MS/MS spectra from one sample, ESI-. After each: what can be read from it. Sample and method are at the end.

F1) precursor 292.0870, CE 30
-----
292.086, 100 = C11H18NO6S- (precursor)
274.076, 1
224.056, 5 = C10H10NO5- (CH8OS lost)
212.101, 1
212.065, 6
211.061, 2 = C10H11O5- (CH7NOS lost)
206.006, 2
180.067, 3 = C9H10NO3- (C2H8O3S lost)
168.075, 4
167.071, 2 = C9H11O3- (C2H7NO3S lost)
165.043, 2
164.035, 1
163.043, 34 = C6H11O3S- (C5H7NO3 lost)
162.056, 1
162.023, 2 = C5H8NO3S- (C6H10O3 lost)
153.051, 3
152.048, 1
138.023, 18 = C3H8NO3S- (C8H10O3 lost)
129.056, 10 = C6H9O3- (C5H9NO3S lost)
128.035, 10 = C5H6NO3- (C6H12O3S lost)
124.007, 3 = C2H6NO3S- (C9H12O3 lost)
123.045, 6 = C7H7O2- (C4H11NO4S lost)
120.996, 1
106.980, 1
105.038, 4 = C4H9OS- (C7H9NO5 lost)
100.004, 16 = C3H2NO3- (C8H16O3S lost)
85.066, 2 = C5H9O-
84.045, 4 = C4H6NO-
80.965, 1
79.957, 3
-----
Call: Best ion formula, uncertain: C11H18NO6S-. Confidence 0.69.

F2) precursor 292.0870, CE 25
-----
292.086, 100 = C11H18NO6S- (precursor)
224.057, 8 = C10H10NO5- (CH8OS lost)
212.065, 7
211.061, 2
206.006, 2
168.075, 2
163.043, 49 = C6H11O3S- (C5H7NO3 lost)
162.023, 3 = C5H8NO3S- (C6H10O3 lost)
138.023, 6 = C3H8NO3S- (C8H10O3 lost)
129.056, 7 = C6H9O3- (C5H9NO3S lost)
128.035, 16 = C5H6NO3- (C6H12O3S lost)
123.045, 2
105.038, 2 = C4H9OS- (C7H9NO5 lost)
100.004, 10 = C3H2NO3- (C8H16O3S lost)
85.066, 2
84.045, 2 = C4H6NO-
-----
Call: Best ion formula, uncertain: C11H18NO6S-. Confidence 0.69.

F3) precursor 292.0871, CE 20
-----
292.086, 100 = C11H18NO6S- (precursor)
234.081, 2
224.057, 15 = C10H10NO5- (CH8OS lost)
212.065, 4
163.043, 60 = C6H11O3S- (C5H7NO3 lost)
162.023, 3 = C5H8NO3S- (C6H10O3 lost)
129.056, 4 = C6H9O3- (C5H9NO3S lost)
128.035, 24 = C5H6NO3- (C6H12O3S lost)
100.004, 6 = C3H2NO3- (C8H16O3S lost)
-----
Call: Best ion formula, uncertain: C11H18NO6S-. Confidence 0.69.

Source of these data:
Organism listed for the study: Homo sapiens
Study: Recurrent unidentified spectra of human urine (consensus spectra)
